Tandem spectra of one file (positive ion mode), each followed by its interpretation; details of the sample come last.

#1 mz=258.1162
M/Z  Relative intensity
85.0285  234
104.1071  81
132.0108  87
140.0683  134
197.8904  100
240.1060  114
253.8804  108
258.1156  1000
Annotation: [M+H]+ of C12H19NO3S; a weak lead is CN(CCCc1ccccc1)CCS(=O)(=O)O or something close to it. Another ion of the same compound would help confirm this. Confidence 0.60. RT = 136 s.
Fragment ions: 258.1156 precursor | 240.1060 C12H18NO2S+ loss of H2O | 132.0108 C4H6NO2S+ loss of C8H14O | 104.1071 C5H14NO+ loss of C7H6O2S | 85.0285 C4H5O2+ loss of C8H15NOS

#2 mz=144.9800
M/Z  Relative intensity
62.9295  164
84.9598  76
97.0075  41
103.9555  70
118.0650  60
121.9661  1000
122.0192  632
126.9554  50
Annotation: Reads as inorganic or metal-containing ion. Confidence 0.80. RT = 73 s

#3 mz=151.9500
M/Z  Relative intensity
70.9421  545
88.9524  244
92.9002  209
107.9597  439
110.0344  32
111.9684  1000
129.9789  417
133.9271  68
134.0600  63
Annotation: Reads as inorganic or metal-containing ion. Confidence 0.80. RT = 75 s

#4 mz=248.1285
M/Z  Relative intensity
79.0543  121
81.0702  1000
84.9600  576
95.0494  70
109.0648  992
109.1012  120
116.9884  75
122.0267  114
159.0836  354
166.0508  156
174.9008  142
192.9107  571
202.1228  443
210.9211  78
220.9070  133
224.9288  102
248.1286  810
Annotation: Tentative composition C14H18NO3+. Confidence 0.68. RT = 181 s.
Fragment ions: 248.1286 precursor | 202.1228 C13H16NO+ loss of CH2O2 | 166.0508 C8H8NO3+ loss of C6H10 | 109.1012 C8H13+ loss of C6H5NO3 | 109.0648 C7H9O+ loss of C7H9NO2 | 95.0494 C6H7O+ loss of C8H11NO2 | 81.0702 C6H9+ loss of C8H9NO3 | 79.0543 C6H7+ loss of C8H11NO3

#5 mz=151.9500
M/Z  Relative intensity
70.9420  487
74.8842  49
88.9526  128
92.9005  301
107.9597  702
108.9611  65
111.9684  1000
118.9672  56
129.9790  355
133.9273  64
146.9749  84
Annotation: Reads as inorganic or metal-containing ion. Confidence 0.80. RT = 105 s

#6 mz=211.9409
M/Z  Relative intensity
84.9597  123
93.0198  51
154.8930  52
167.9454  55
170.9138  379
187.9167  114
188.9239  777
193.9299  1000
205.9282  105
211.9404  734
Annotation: Reads as inorganic or metal-containing ion. Confidence 0.80. RT = 116 s

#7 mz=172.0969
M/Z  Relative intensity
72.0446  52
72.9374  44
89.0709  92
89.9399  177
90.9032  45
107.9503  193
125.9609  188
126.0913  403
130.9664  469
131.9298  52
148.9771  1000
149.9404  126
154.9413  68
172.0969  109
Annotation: Ion formula C8H14NO3+; adduct and structure open. A better scan would help confirm this. Some main peaks are unassigned, so the spectrum may be mixed. RT = 91 s

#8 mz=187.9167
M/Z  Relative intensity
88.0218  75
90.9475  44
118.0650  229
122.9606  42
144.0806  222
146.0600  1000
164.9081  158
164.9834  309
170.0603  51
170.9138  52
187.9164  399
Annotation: Not annotated. RT = 85 s

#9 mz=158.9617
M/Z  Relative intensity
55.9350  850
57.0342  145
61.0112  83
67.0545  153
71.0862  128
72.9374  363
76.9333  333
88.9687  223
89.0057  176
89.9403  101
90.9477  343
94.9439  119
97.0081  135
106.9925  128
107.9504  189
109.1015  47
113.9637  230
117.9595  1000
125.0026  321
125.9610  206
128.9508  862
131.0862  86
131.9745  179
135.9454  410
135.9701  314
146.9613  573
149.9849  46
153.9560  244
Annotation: Reads as inorganic or metal-containing ion. Confidence 0.80. RT = 182 s

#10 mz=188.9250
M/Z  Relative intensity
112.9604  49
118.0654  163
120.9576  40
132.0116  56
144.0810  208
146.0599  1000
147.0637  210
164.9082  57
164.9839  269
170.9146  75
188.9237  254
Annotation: Not annotated. RT = 81 s

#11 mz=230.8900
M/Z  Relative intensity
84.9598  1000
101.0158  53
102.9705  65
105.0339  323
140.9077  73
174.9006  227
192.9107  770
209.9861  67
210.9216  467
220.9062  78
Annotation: Reads as inorganic or metal-containing ion. Confidence 0.80. RT = 94 s

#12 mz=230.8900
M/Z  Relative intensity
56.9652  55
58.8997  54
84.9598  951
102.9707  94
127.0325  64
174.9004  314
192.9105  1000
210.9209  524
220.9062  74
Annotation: Reads as inorganic or metal-containing ion. Confidence 0.80. RT = 61 s

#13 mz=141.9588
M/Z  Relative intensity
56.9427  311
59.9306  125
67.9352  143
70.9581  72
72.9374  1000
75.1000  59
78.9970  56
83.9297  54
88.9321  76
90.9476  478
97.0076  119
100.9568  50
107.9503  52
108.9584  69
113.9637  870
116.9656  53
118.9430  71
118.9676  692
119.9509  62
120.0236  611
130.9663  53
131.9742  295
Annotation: Reads as inorganic or metal-containing ion. Confidence 0.80. RT = 160 s

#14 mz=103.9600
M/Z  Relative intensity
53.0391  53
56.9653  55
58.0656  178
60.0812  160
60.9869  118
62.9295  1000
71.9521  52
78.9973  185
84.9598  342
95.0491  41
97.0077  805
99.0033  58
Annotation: Reads as inorganic or metal-containing ion. Confidence 0.80. RT = 104 s

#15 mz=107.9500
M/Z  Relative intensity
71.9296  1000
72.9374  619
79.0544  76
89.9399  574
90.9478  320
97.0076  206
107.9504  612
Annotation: Reads as inorganic or metal-containing ion. Confidence 0.80. RT = 97 s

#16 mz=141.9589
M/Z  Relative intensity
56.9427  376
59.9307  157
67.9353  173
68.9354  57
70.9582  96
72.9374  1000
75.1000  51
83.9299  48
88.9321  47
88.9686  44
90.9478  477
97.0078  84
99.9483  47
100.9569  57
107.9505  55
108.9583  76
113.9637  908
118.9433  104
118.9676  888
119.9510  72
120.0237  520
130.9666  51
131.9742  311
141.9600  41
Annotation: Reads as inorganic or metal-containing ion. Confidence 0.80. RT = 190 s

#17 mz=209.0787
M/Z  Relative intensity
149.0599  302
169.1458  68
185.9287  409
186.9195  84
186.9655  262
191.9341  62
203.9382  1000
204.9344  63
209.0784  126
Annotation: Reads as inorganic or metal-containing ion. Confidence 0.80. RT = 112 s

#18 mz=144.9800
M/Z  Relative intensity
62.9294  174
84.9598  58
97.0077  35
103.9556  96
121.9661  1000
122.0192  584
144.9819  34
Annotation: Reads as inorganic or metal-containing ion. Confidence 0.80. RT = 137 s

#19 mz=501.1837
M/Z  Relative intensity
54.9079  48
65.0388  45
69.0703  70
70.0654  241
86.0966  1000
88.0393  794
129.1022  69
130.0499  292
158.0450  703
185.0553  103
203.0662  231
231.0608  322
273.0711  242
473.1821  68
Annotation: By mass alone: 158.0450 C6H8NO4+, 130.0499 C5H8NO3+, 129.1022 C6H13N2O+, 88.0393 C3H6NO2+, 86.0966 C5H12N+, 70.0654 C4H8N+, 69.0703 C5H9+. Often a marker: 86.0966 (leucine or isoleucine immonium), 70.0654 (proline immonium); isomers are possible. Ranked ion formulas (unconfirmed): C23H30N2NaO9+, score 0.33. RT = 145 s

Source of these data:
Species: Mus musculus
Acquired on: Q Exactive
Study design: Mice received a single intraperitoneal dose of ampicillin, vancomycin or PBS control, and were sampled 1 and 6 days later across many body sites. The study asks how antibiotics change the metabolome of each organ. This subset covers female reproductive, kidney, bladder and adrenal tissues from plates 17-21.
Sex: female
Extract: methanol-water (1:1)
Material: kidney
Method: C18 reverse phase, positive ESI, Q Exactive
Data set: ABX 3D Mouse Plates 17-21
